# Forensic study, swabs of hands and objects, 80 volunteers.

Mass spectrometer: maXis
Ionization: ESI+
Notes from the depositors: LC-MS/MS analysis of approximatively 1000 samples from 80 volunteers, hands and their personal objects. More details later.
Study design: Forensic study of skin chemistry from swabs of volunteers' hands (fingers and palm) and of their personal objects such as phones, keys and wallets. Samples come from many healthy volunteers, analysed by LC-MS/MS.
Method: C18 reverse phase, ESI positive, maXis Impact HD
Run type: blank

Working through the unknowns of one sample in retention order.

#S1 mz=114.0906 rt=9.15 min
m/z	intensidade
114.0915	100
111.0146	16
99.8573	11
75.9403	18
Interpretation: Best ion formula, uncertain: C6H12NO+.

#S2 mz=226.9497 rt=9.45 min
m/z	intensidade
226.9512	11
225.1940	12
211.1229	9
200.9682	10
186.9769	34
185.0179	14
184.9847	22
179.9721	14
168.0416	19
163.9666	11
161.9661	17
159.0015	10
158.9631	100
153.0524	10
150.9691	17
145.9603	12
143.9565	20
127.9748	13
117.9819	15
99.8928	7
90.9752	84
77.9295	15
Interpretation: Reads as inorganic or metal-containing ion. A better scan would help confirm this. Confidence 0.64.

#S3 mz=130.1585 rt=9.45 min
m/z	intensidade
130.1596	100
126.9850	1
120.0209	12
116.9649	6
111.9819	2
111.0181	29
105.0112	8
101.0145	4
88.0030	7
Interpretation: Best ion formula, uncertain: C8H20N+.

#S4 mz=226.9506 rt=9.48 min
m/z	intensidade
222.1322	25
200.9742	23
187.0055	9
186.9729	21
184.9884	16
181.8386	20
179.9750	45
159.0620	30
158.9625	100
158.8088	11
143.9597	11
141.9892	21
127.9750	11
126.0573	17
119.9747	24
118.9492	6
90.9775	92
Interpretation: Reads as inorganic or metal-containing ion. A better scan would help confirm this. Confidence 0.78.

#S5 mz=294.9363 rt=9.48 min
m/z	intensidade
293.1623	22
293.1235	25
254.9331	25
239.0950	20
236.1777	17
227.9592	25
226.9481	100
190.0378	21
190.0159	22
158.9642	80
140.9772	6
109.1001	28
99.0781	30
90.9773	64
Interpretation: Reads as inorganic or metal-containing ion. Confidence 0.80.

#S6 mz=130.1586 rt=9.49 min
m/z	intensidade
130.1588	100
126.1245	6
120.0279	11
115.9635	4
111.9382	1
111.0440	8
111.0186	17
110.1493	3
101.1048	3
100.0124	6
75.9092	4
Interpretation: Best ion formula, uncertain: C8H20N+. A better scan would help confirm this.

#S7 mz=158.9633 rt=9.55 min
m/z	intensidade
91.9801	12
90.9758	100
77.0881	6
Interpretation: Reads as inorganic or metal-containing ion. A better scan would help confirm this. Confidence 0.64.

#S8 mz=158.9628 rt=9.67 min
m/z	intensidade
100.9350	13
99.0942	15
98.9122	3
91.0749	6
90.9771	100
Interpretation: Probably not a sample metabolite as such: salt cluster ion, C2H2O4Na3+. A better scan would help confirm this. Confidence 0.95.

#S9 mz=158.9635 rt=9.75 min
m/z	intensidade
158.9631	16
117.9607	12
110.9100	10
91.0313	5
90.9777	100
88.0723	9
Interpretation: Probably not a sample metabolite as such: salt cluster ion, C2H2O4Na3+. A better scan would help confirm this. Confidence 0.95.

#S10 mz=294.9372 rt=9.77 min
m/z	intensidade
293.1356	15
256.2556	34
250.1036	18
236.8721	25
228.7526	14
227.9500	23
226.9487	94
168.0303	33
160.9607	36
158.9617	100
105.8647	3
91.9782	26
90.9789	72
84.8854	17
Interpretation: Reads as inorganic or metal-containing ion. Confidence 0.80.

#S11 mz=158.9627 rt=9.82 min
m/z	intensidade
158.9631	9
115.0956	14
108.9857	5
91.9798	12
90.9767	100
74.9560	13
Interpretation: Probably not a sample metabolite as such: salt cluster ion, C2H2O4Na3+. Confidence 0.97.

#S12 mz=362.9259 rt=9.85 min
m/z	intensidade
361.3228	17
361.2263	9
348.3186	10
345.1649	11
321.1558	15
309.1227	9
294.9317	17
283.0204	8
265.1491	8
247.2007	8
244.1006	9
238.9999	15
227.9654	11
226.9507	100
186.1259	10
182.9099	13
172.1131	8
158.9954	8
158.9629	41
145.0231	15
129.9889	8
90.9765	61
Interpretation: Reads as inorganic or metal-containing ion. A better scan would help confirm this. Confidence 0.75.

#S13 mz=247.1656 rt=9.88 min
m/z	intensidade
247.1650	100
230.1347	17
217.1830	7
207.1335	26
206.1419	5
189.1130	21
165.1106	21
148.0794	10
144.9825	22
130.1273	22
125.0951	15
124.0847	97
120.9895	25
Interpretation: Best ion formula, uncertain: C12H19N6+. A better scan would help confirm this.

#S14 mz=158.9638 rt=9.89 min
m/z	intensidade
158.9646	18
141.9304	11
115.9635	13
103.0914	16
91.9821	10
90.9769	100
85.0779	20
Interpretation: Probably not a sample metabolite as such: salt cluster ion, C2H2O4Na3+. A better scan would help confirm this. Confidence 0.95.

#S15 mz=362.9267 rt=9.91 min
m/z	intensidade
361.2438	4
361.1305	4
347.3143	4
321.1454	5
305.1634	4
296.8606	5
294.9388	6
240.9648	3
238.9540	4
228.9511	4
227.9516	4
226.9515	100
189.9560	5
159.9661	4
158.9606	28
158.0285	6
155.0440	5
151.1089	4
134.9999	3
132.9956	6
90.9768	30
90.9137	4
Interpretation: Reads as inorganic or metal-containing ion. A better scan would help confirm this. Confidence 0.74.

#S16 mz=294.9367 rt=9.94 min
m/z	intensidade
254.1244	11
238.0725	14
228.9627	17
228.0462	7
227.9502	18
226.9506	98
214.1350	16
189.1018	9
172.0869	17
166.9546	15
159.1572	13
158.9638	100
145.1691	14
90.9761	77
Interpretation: Reads as inorganic or metal-containing ion. Confidence 0.80.

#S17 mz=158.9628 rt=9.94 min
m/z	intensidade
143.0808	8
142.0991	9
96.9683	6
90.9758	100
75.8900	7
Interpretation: Probably not a sample metabolite as such: salt cluster ion, C2H2O4Na3+. A better scan would help confirm this. Confidence 0.95.
